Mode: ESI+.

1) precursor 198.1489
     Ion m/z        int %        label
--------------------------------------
      71.086           28 C5H11+ (loss of C6H9NO2)
      85.065            5 C5H9O+ (loss of C6H11NO)
      88.113           14 C5H14N+ (loss of C6H6O2)
     152.143            5 C10H18N+ (loss of CH2O2)
     170.154          100 C10H20NO+ (loss of CO)
     198.149           17 C11H20NO2+ (precursor)
Result: [M+H-H2O]+ of C11H21NO3; a weak lead is 6-oxo-6-(pentylamino)hexanoic acid, CCCCCNC(=O)CCCCC(=O)O or something close to it. RT 239 s.
Chance of each structure for C11H21NO3 [M+H-H2O]+: 0.36 6-oxo-6-(pentylamino)hexanoic acid, CCCCCNC(=O)CCCCC(=O)O | 0.16 6-(2-methylbutylamino)-6-oxohexanoic acid, CCC(C)CNC(=O)CCCCC(=O)O | 0.05 6-(3-methylbutylamino)-6-oxohexanoic acid, CC(C)CCNC(=O)CCCCC(=O)O | 0.43 not listed

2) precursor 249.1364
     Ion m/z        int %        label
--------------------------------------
      69.070           16 C5H9+ (loss of C6H13ClN2O2)
     100.076           10 C5H10NO+ (loss of C6H12ClNO)
     105.047            7 C5H10Cl+ (loss of C6H12N2O2)
     111.044            8 C6H7O2+ (loss of C5H15ClN2)
     122.073           14 C5H13ClN+ (loss of C6H9NO2)
     128.071           11 C6H10NO2+ (loss of C5H12ClN)
     204.115          100 C10H19ClNO+ (loss of CH3NO)
     232.110           84 C11H19ClNO2+ (loss of NH3)
Result: Likely formula C11H21ClN2O2 ([M+H]+, ion C11H22ClN2O2+). Likely class: Fatty Acyls. RT 240 s.
Chance of each structure for C11H21ClN2O2 [M+H]+: 0.21 NC(=O)CCCCC(=O)NCCCCCCl (in silico) | 0.79 not listed

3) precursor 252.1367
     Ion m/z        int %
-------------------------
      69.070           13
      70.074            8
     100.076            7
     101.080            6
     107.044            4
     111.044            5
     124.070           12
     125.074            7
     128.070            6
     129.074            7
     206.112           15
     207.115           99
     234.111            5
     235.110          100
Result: Precursor loses NH3 to 235.110, CH3NO to 207.115. Low-mass fragments fit 100.076 C5H10NO+, 69.070 C5H9+. RT 241 s.

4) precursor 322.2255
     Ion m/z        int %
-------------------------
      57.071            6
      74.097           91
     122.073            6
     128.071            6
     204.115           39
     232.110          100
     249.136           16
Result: Low-mass fragments fit 74.097 C4H12N+. Tentative formulas, best first: C15H33ClN3O2+ (56% of fragment height). RT 241 s.

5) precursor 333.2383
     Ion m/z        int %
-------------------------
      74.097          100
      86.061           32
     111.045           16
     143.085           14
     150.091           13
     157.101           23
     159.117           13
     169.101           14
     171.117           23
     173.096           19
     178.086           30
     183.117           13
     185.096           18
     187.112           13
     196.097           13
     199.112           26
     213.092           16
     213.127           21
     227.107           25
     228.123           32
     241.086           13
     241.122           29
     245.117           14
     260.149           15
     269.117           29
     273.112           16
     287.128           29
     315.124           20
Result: Low-mass fragments fit 111.045 C6H7O2+, 86.061 C4H8NO+, 74.097 C4H12N+. Tentative formulas, best first: C16H33N2O5+ (39% of fragment height). RT 242 s.

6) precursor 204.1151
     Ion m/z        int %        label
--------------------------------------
      69.071           47 C5H9+ (loss of C5H10ClNO)
     100.076            2 C5H10NO+ (loss of C5H9Cl)
     105.047           11 C5H10Cl+ (loss of C5H9NO)
     133.101            2
     158.105            2
     160.087            7
     168.138            3 C10H18NO+ (loss of HCl)
     172.076            3
     176.107            3
     204.116          100 C10H19ClNO+ (precursor)
Result: Best ion formula, uncertain: C10H19ClNO+. May be an in-source fragment. RT 242 s.

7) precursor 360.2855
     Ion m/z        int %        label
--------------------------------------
      55.055            6      C4H7+
      57.071            9      C4H9+
      74.097          100    C4H12N+
      83.086           30     C6H11+
      86.061            6    C4H8NO+
     100.113            7    C6H14N+
     111.045            9    C6H7O2+
     114.092            5   C6H12NO+
     128.107           82   C7H14NO+
     145.133           13  C7H17N2O+
     227.176            8 C12H23N2O2+ (loss of C6H15NO2)
     255.170           87
     259.201            8
     264.042            5
     282.053            8
     287.197           31 C14H27N2O4+ (loss of C4H11N)
     296.068            9
Result: Best ion formula, uncertain: C18H38N3O4+. RT 242 s.

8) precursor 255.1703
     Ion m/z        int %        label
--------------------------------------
      55.055           27      C4H7+
      58.030           11 C2H4NO+ (loss of C11H19NO2)
      83.086          100 C6H11+ (loss of C7H12N2O3)
      93.071            6 C7H9+ (loss of C6H14N2O3)
     100.112           15 C6H14N+ (loss of C7H9NO3)
     109.066            7 C7H9O+ (loss of C6H14N2O2)
     114.055           30 C5H8NO2+ (loss of C8H15NO)
     123.081            7 C8H11O+ (loss of C5H12N2O2)
     126.055            7 C6H8NO2+ (loss of C7H15NO)
     128.107           83 C7H14NO+ (loss of C6H9NO2)
     135.081            7 C9H11O+ (loss of C4H12N2O2)
     142.123           11 C8H16NO+ (loss of C5H7NO2)
     149.097           11 C10H13O+ (loss of C3H10N2O2)
     163.112            7 C11H15O+ (loss of C2H8N2O2)
     177.092            6 C11H13O2+ (loss of C2H10N2O)
     181.086            6 C10H13O3+ (loss of C3H10N2)
     181.102            8
     183.118            7
     191.107            9 C12H15O2+ (loss of CH8N2O)
     195.102            9 C11H15O3+ (loss of C2H8N2)
     195.118            8
     196.134           19 C11H18NO2+ (loss of C2H5NO)
     209.096           10
     209.134            8
     213.160           85 C11H21N2O2+ (loss of C2H2O)
     227.107           10
     227.175           11 C12H23N2O2+ (loss of CO)
     255.171           35 C13H23N2O3+ (precursor)
Result: Best ion formula, uncertain: C13H23N2O3+. RT 242 s.
Chance of each structure for C13H22N2O3 [M+H]+: 0.16 N-[6-(3-methyl-2,5-dioxopyrrolidin-1-yl)hexyl]acetamide, CC(=O)NCCCCCCN1C(=O)CC(C)C1=O | 0.84 not listed

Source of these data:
Source given for the study: environmental samples
Acquired on: Q Exactive HF
Preparation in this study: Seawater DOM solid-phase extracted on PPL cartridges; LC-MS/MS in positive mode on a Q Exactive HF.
Sample metadata: setting: incubation experiment E3; material: seawater dissolved organic matter; method: LC-MS/MS positive mode, Q Exactive HF; extract: PPL solid-phase extraction
Data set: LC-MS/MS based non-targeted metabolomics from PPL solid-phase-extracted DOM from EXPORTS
